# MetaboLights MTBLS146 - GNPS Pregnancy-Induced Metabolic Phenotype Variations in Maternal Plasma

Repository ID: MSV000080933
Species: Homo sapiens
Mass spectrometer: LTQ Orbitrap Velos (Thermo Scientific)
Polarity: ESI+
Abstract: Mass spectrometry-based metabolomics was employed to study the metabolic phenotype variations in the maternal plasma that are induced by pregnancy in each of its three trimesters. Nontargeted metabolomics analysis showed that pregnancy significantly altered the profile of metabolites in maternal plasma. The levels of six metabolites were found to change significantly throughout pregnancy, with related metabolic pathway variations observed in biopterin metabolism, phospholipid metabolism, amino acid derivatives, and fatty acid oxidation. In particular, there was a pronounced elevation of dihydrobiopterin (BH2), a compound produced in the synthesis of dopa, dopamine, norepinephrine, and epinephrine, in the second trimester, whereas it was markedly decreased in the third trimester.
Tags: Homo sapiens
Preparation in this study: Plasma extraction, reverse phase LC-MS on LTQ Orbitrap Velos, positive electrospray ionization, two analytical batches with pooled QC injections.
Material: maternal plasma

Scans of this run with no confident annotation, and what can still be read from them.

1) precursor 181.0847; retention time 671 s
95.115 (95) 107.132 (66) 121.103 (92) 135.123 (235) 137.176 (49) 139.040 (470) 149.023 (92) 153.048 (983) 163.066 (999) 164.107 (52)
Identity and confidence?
Tentative composition C10H13O3+. A better scan would help confirm this. Much of the strong signal is not assigned to this ion.

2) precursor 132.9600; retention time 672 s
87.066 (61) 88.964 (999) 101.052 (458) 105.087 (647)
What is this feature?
Reads as inorganic or metal-containing ion. A better scan would help confirm this. (p = 0.78)

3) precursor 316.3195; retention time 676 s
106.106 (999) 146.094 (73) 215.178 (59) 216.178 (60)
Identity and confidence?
Tentative composition C19H42NO2+. A better scan would help confirm this. Much of the strong signal is not assigned to this ion.

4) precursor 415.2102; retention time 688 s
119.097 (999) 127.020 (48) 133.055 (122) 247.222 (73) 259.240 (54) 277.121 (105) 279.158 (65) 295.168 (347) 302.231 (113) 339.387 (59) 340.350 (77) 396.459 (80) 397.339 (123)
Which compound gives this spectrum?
Tentative composition C24H31O6+. A better scan would help confirm this. Much of the strong signal is not assigned to this ion.

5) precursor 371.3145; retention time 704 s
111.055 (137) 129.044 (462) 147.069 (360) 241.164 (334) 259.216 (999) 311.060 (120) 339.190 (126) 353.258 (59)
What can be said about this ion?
Tentative composition C22H43O4+. A better scan would help confirm this. Much of the strong signal is not assigned to this ion.

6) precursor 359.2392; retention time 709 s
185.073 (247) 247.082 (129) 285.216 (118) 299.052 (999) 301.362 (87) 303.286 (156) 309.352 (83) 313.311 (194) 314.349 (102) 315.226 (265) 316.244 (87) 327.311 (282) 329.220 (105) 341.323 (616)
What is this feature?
Reads as siloxane background ion. A better scan would help confirm this. (p = 0.93)

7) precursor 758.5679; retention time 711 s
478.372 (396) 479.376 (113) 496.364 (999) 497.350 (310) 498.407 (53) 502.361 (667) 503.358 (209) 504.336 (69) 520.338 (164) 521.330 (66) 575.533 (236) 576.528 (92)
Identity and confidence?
Tentative composition C42H81NO8P+. A better scan would help confirm this.

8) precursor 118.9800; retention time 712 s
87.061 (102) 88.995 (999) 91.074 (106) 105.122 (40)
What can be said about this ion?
Reads as inorganic or metal-containing ion. A better scan would help confirm this. (p = 0.78)

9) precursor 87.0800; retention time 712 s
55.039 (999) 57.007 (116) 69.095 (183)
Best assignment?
Tentative composition C5H11O+. A better scan would help confirm this. Much of the strong signal is not assigned to this ion.

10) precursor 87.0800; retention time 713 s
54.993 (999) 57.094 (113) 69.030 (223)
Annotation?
Composition C5H11O+; not identified further. A better scan would help confirm this. Much of the strong signal is not assigned to this ion.

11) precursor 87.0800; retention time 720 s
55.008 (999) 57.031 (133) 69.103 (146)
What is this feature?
Tentative composition C5H11O+. A better scan would help confirm this. Much of the strong signal is not assigned to this ion.

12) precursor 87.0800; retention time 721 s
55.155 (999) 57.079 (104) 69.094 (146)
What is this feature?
Composition C5H11O+; not identified further. A better scan would help confirm this. Much of the strong signal is not assigned to this ion.

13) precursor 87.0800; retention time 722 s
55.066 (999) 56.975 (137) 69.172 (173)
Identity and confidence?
Composition C5H11O+; not identified further. A better scan would help confirm this. Much of the strong signal is not assigned to this ion.

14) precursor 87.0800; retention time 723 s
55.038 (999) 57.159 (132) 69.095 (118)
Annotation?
Composition C5H11O+; not identified further. A better scan would help confirm this. Much of the strong signal is not assigned to this ion.

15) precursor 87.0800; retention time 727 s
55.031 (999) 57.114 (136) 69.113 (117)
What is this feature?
Tentative composition C5H11O+. A better scan would help confirm this. Much of the strong signal is not assigned to this ion.
